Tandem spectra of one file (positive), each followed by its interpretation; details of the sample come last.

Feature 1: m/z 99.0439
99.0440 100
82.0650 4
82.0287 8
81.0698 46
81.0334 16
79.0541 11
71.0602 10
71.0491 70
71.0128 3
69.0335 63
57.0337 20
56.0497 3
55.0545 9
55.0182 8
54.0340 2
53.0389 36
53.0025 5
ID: Likely formula C5H6O2 ([M+H]+, ion C5H7O2+). It comes off at 0.0 min.
Structure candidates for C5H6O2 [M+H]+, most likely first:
3,3-dimethylcyclopropane-1,2-dione, CC1(C)C(=O)C1=O (4%)
1-(3-methyloxiren-2-yl)ethanone, CC(=O)C1=C(C)O1 (4%)
CC1C=CC(=O)O1 (4%)
something else (88%)

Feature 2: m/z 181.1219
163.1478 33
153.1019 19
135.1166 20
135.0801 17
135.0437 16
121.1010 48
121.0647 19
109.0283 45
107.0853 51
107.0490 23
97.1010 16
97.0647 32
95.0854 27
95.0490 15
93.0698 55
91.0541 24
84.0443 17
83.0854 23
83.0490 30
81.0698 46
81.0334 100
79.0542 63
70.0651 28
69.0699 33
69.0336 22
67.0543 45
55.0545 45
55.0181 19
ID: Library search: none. No confident formula. Neutral losses: CH2O2 to 135.1166, C2H6O to 135.0801, C2H4O2 to 121.1010. Low-mass fragments fit 121.1010 C9H13+, 109.0283 C6H5O2+, 107.0853 C8H11+, 93.0698 C7H9+, 81.0698 C6H9+, 81.0334 C5H5O+, 79.0542 C6H7+, 55.0545 C4H7+. It comes off at 0.1 min.

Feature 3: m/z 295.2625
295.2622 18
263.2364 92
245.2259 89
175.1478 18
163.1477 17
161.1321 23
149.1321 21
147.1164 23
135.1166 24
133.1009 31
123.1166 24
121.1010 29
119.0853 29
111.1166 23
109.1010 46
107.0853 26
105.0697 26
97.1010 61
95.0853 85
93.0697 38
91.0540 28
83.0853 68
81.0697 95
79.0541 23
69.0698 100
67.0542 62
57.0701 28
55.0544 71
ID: Tentatively the lipid FA 18:1;O methyl ester (C19H36O3, [M+H-H2O]+). It comes off at 0.2 min.

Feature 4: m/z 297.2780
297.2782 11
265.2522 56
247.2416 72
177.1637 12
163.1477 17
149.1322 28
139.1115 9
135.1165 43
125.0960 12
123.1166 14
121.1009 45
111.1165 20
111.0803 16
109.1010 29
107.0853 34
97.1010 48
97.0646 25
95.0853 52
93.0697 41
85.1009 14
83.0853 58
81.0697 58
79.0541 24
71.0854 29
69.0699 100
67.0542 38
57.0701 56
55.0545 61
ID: Peaks explained: 247.2416 C18H31+, 83.0853 C6H11+, 81.0697 C6H9+, 69.0699 C5H9+, 57.0701 C4H9+, 55.0545 C4H7+. Tentatively the lipid FA 18:1 methyl ester (C19H36O2, [M+H]+). It comes off at 0.2 min.

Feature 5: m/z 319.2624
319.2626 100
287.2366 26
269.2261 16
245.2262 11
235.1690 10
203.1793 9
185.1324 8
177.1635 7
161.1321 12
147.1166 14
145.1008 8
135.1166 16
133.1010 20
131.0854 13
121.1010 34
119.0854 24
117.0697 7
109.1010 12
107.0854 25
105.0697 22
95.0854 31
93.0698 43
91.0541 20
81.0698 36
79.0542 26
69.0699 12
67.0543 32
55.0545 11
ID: Fragment formulas: 121.1010 C9H13+, 93.0698 C7H9+, 81.0698 C6H9+, 67.0543 C5H7+. Tentatively the lipid FA 20:3;O methyl ester (C21H36O3, [M+H-H2O]+). It comes off at 0.2 min.

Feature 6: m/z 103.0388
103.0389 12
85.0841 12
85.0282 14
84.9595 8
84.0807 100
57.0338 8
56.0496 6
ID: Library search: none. No confident formula. Neutral losses: H2O to 85.0282. Low-mass fragments fit 85.0282 C4H5O2+, 57.0338 C3H5O+. It comes off at 0.2 min.

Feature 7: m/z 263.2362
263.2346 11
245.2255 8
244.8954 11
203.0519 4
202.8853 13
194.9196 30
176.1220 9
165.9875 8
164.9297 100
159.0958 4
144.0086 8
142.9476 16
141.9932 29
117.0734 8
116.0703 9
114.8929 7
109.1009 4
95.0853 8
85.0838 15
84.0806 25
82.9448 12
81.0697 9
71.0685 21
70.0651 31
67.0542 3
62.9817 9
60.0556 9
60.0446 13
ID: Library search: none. No confident formula. Low-mass fragments fit 95.0853 C7H11+, 81.0697 C6H9+, 60.0446 C2H6NO+. It comes off at 0.2 min.

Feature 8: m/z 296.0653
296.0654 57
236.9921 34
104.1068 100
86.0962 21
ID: [M+K]+ of C8H20NO6P, probably Glycero-3-phosphocholine, C[N+](C)(C)CCOP(=O)([O-])OCC(O)CO. Class: Glycerophospholipids. It comes off at 0.2 min.
Structure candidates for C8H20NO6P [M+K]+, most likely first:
Glycero-3-phosphocholine, C[N+](C)(C)CCOP(=O)([O-])OCC(O)CO (87%)
something else (13%)

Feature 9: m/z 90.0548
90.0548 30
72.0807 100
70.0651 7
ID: The ion is C3H8NO2+. Much of the strong signal is not assigned to this ion. It comes off at 0.3 min.

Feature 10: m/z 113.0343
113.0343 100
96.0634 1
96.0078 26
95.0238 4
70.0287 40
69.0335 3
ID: [M+H]+ of C4H4N2O2; a weak lead is Uracil, O=c1cc[nH]c(=O)[nH]1 or something close to it. It comes off at 0.5 min.
Structure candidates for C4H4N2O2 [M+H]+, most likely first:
Uracil, O=c1cc[nH]c(=O)[nH]1 (39%)
something else (61%)

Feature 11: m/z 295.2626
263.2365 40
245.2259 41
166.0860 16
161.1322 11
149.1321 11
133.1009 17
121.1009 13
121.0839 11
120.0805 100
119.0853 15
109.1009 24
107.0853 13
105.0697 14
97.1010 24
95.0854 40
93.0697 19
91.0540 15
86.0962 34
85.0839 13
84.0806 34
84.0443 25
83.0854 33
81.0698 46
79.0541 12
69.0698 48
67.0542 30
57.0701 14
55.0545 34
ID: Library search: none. No confident formula. Neutral losses: CH4O to 263.2365. Low-mass fragments fit 95.0854 C7H11+, 86.0962 C5H12N+, 84.0806 C5H10N+, 83.0854 C6H11+, 81.0698 C6H9+, 69.0698 C5H9+, 67.0542 C5H7+, 55.0545 C4H7+. It comes off at 0.5 min.

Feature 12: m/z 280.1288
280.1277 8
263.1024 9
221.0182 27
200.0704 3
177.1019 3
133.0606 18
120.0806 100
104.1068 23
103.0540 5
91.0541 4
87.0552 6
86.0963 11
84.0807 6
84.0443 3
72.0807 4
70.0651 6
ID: Assigned ions: 133.0606 C4H9N2O3+, 120.0806 C8H10N+, 104.1068 C5H14NO+, 86.0963 C5H12N+. [M+H]+ of C13H17N3O4; a weak lead is asparaginyl-phenylalanine, NC(=O)CC(N)C(=O)NC(Cc1ccccc1)C(=O)O or something close to it. Class: Carboxylic acids and derivatives. It comes off at 0.5 min.
Structure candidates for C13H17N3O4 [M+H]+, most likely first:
asparaginyl-phenylalanine, NC(=O)CC(N)C(=O)NC(Cc1ccccc1)C(=O)O (67%)
something else (33%)

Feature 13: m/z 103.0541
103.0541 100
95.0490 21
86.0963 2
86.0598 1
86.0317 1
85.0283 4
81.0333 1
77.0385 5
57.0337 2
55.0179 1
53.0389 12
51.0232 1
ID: The ion is C8H7+. It comes off at 0.6 min.

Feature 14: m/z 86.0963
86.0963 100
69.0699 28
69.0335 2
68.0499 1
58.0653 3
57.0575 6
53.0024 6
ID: Likely formula C5H11N ([M+H]+, ion C5H12N+). It comes off at 0.6 min.
Structure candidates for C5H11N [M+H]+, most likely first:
pentan-2-imine, CCCC(C)=N (15%)
Piperidine, C1CCNCC1 (10%)
something else (75%)

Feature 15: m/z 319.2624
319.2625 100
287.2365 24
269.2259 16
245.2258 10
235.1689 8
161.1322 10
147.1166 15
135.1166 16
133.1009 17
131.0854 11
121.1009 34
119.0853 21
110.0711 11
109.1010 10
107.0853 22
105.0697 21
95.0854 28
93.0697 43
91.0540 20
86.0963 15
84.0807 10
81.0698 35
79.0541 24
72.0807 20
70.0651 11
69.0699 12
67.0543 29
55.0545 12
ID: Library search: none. No confident formula. Neutral losses: CH4O to 287.2365. Low-mass fragments fit 121.1009 C9H13+, 119.0853 C9H11+, 107.0853 C8H11+, 95.0854 C7H11+, 93.0697 C7H9+, 81.0698 C6H9+, 79.0541 C6H7+, 67.0543 C5H7+. It comes off at 0.6 min.

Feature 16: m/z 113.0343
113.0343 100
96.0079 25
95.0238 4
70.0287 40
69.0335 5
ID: [M+H]+ of C4H4N2O2; a weak lead is Uracil, O=c1cc[nH]c(=O)[nH]1 or something close to it. It comes off at 0.6 min.
Structure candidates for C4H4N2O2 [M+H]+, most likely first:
Uracil, O=c1cc[nH]c(=O)[nH]1 (40%)
something else (60%)

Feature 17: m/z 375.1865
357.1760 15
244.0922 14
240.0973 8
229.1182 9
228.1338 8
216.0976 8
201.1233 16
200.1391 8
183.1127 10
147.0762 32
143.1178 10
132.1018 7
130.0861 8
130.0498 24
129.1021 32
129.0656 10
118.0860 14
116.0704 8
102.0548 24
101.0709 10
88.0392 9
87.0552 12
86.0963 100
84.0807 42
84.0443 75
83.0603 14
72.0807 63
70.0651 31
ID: [M+H]+ of C15H26N4O7; a weak lead is Asn-Glu-Ile, CCC(C)C(NC(=O)C(CCC(=O)O)NC(=O)C(N)CC(N)=O)C(=O)O or something close to it. It comes off at 0.7 min.

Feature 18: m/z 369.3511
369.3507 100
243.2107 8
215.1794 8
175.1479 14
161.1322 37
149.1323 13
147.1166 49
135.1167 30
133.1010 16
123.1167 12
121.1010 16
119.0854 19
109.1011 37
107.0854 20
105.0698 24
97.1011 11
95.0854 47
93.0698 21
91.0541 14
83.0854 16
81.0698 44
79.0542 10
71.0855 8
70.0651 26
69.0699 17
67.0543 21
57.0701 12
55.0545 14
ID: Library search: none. No confident formula. Low-mass fragments fit 161.1322 C12H17+, 147.1166 C11H15+, 135.1167 C10H15+, 109.1011 C8H13+, 105.0698 C8H9+, 95.0854 C7H11+, 81.0698 C6H9+, 70.0651 C4H8N+. It comes off at 0.7 min.

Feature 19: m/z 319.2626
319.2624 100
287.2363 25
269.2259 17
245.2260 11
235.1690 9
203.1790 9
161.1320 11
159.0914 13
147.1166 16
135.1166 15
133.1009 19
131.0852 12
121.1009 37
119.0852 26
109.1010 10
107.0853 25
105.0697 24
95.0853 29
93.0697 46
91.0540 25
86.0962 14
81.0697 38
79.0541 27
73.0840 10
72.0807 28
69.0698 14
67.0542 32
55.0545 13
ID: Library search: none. No confident formula. Neutral losses: CH4O to 287.2363. Low-mass fragments fit 121.1009 C9H13+, 119.0852 C9H11+, 95.0853 C7H11+, 93.0697 C7H9+, 81.0697 C6H9+, 79.0541 C6H7+, 72.0807 C4H10N+, 67.0542 C5H7+. It comes off at 0.8 min.

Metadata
Species: Mus musculus
Instrument: Q Exactive
Health: Chagas disease (infected)
Stomach position: left
Material: stomach tissue
Time: 89 days
Method: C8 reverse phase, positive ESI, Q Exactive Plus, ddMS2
Study: Mice GIMap Stomach Positive
Repository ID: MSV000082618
